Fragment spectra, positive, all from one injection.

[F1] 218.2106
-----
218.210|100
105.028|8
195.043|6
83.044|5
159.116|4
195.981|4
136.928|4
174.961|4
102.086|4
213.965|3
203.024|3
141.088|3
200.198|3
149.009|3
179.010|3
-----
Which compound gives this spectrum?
Composition C12H28NO2+; not identified further. This scan alone may not settle the call. Retention time: 2.9 min.

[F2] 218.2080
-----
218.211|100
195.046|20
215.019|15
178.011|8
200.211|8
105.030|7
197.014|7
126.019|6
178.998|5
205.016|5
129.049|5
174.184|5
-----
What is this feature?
Fragments with one fitting formula: 174.184 C10H24NO+. Retention time: 2.9 min.

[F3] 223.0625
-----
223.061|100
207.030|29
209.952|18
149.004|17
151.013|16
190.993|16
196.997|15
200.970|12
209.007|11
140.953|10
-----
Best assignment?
Reads as siloxane background ion. This scan alone may not settle the call. (p = 0.93). Retention time: 3.6 min.

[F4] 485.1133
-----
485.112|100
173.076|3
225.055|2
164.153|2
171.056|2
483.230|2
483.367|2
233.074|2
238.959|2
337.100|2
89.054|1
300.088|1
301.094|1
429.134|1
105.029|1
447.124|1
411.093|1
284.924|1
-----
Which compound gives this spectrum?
Best ion formula, uncertain: C23H21F3N2NaO3S+. This ion alone may not settle the call. Retention time: 5.1 min.

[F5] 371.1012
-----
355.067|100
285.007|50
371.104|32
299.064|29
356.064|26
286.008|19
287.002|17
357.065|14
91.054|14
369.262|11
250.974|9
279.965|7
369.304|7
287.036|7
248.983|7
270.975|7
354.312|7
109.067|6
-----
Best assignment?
Reads as siloxane background ion. (p = 0.95). Retention time: 5.4 min.

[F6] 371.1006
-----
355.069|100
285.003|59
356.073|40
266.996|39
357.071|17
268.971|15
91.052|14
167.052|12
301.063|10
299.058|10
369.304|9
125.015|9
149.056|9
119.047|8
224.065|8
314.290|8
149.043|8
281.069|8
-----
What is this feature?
Reads as siloxane background ion. (p = 0.95). Retention time: 5.4 min.

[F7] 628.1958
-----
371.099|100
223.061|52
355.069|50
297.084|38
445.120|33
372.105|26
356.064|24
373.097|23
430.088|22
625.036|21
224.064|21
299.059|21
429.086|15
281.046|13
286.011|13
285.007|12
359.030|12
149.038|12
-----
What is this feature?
Reads as siloxane background ion. (p = 0.95). Retention time: 5.7 min.

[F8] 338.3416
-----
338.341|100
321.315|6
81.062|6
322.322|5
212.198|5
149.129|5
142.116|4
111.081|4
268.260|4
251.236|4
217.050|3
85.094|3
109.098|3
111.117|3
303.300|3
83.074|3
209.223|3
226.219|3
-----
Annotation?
Likely formula C22H43NO ([M+H]+, ion C22H44NO+). Retention time: 5.9 min.

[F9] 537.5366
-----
282.278|100 C18H36NO+
537.534|60 C34H69N2O2+ (precursor)
299.303|35 C18H39N2O+
281.293|29 C18H37N2+
283.278|13
336.800|12
489.801|12
318.793|9
90.969|7
115.964|6
143.104|6
207.064|6
479.443|6
247.258|6
198.897|5
355.059|5
516.750|5
190.905|5
-----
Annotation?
Best ion formula, uncertain: C34H69N2O2+. (p = 0.55). Retention time: 5.9 min.
Chance of each structure for C34H68N2O2 [M+H]+: N-[2-(hexadecanoylamino)ethyl]hexadecanamide, CCCCCCCCCCCCCCCC(=O)NCCNC(=O)CCCCCCCCCCCCCCC, p=0.38; not listed, p=0.62

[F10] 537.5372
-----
282.277|100 C18H36NO+
537.538|90 C34H69N2O2+ (precursor)
299.306|36 C18H39N2O+
281.297|29 C18H37N2+
300.309|15
283.282|13
489.797|9
408.785|8
192.179|6
301.308|6
318.789|6
274.800|5
338.052|5
426.781|5
471.794|5
115.958|4
149.054|4
263.792|4
-----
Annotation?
Tentatively N-[2-(hexadecanoylamino)ethyl]hexadecanamide, CCCCCCCCCCCCCCCC(=O)NCCNC(=O)CCCCCCCCCCCCCCC or a related isomer (C34H68N2O2, [M+H]+). Class: Fatty Acyls. This scan alone may not settle the call. (p = 0.63). Retention time: 5.9 min.
Chance of each structure for C34H68N2O2 [M+H]+: N-[2-(hexadecanoylamino)ethyl]hexadecanamide, CCCCCCCCCCCCCCCC(=O)NCCNC(=O)CCCCCCCCCCCCCCC, p=0.63; not listed, p=0.37

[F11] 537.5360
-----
537.536|100 C34H69N2O2+ (precursor)
282.278|70 C18H36NO+
299.306|31 C18H39N2O+
281.293|18 C18H37N2+
283.282|18
489.803|12
300.311|8
284.284|3
281.331|2
519.511|2
190.890|2
217.159|2
399.778|2
100.080|2
300.277|2
332.949|2
407.959|2
135.111|1
-----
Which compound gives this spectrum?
Tentatively N-[2-(hexadecanoylamino)ethyl]hexadecanamide, CCCCCCCCCCCCCCCC(=O)NCCNC(=O)CCCCCCCCCCCCCCC or a related isomer (C34H68N2O2, [M+H]+). Class: Fatty Acyls. (p = 0.62). Retention time: 5.9 min.
Chance of each structure for C34H68N2O2 [M+H]+: N-[2-(hexadecanoylamino)ethyl]hexadecanamide, CCCCCCCCCCCCCCCC(=O)NCCNC(=O)CCCCCCCCCCCCCCC, p=0.62; not listed, p=0.38

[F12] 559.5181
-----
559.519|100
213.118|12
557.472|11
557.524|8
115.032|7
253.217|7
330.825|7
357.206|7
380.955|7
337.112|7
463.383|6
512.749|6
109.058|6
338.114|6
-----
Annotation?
Best ion formula, uncertain: C34H68N2NaO2+. This ion alone may not settle the call. Retention time: 5.9 min.

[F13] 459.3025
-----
347.176|100 C22H23N2O2+
403.243|71
291.115|53 C18H15N2O2+
348.172|34
404.244|28
235.048|20
379.352|11
223.061|10
337.098|9
292.116|9
305.048|9
423.800|9
321.106|8
349.188|8 C22H25N2O2+
343.140|8
418.992|7
236.053|6
291.057|6
-----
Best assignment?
Best ion formula, uncertain: C30H39N2O2+. This scan alone may not settle the call. (p = 0.80). Retention time: 6.0 min.

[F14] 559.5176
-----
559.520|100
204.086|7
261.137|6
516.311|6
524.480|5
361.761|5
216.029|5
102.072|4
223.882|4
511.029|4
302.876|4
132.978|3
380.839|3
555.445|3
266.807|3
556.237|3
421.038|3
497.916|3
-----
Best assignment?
Composition C34H68N2NaO2+; not identified further. This ion alone may not settle the call. Retention time: 6.0 min.

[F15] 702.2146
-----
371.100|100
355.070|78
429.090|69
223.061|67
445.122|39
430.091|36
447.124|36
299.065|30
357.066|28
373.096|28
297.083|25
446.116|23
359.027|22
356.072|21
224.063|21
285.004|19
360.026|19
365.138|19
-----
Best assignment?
Reads as siloxane background ion. (p = 0.95). Retention time: 6.1 min.

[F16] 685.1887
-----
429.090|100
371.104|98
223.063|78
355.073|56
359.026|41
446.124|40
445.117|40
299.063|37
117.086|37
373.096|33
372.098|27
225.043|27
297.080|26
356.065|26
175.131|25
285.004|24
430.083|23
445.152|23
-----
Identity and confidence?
Reads as siloxane background ion. This scan alone may not settle the call. (p = 0.93). Retention time: 6.1 min.

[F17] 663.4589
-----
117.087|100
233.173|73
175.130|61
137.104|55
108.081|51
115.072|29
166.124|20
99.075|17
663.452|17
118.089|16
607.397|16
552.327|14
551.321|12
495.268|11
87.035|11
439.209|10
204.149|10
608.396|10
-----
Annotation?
Composition C42H64O4P+; not identified further. This scan alone may not settle the call. Much of the strong signal is not assigned to this ion. Retention time: 6.2 min.

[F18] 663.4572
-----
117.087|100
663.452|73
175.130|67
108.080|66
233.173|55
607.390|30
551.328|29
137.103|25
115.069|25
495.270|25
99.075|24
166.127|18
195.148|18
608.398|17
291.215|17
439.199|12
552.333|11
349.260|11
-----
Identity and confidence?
Composition C42H64O4P+; not identified further. This scan alone may not settle the call. Much of the strong signal is not assigned to this ion. Retention time: 6.2 min.

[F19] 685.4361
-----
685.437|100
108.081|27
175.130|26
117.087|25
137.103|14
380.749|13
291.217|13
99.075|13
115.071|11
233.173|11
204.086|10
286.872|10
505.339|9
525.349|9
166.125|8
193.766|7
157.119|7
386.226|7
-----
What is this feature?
Composition C42H63NaO4P+; not identified further. This ion alone may not settle the call. Much of the strong signal is not assigned to this ion. Retention time: 6.2 min.

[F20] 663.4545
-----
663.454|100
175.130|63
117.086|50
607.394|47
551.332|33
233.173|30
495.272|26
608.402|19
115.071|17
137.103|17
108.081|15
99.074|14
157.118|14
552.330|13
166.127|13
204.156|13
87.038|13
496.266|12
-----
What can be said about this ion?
Composition C42H64O4P+; not identified further. This scan alone may not settle the call. Much of the strong signal is not assigned to this ion. Retention time: 6.3 min.

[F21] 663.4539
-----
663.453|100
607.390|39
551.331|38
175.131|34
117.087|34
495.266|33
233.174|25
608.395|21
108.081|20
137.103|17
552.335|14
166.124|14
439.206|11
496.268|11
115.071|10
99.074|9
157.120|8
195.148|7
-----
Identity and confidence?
Composition C42H64O4P+; not identified further. This scan alone may not settle the call. Retention time: 6.3 min.

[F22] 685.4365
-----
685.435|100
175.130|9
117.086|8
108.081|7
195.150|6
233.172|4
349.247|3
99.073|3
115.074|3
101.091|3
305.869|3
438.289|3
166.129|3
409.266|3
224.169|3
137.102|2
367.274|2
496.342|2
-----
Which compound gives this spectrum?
Composition C42H63NaO4P+; not identified further. This ion alone may not settle the call. Retention time: 6.3 min.

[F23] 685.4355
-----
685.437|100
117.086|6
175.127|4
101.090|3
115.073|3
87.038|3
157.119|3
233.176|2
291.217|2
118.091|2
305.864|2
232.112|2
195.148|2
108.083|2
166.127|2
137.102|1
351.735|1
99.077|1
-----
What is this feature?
Composition C42H63NaO4P+; not identified further. This ion alone may not settle the call. Retention time: 6.3 min.

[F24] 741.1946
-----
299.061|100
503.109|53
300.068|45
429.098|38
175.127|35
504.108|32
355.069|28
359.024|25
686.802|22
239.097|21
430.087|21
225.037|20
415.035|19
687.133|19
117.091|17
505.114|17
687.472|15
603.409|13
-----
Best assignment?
Reads as siloxane background ion. This scan alone may not settle the call. (p = 0.93). Retention time: 6.4 min.

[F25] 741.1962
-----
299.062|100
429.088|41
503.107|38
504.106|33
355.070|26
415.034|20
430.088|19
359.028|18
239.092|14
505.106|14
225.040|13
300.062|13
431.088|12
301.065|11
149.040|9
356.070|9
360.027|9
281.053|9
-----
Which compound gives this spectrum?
Reads as siloxane background ion. (p = 0.95). Retention time: 6.4 min.

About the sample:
MS platform: maXis
Run type: blank
Study: DrugMetabolism
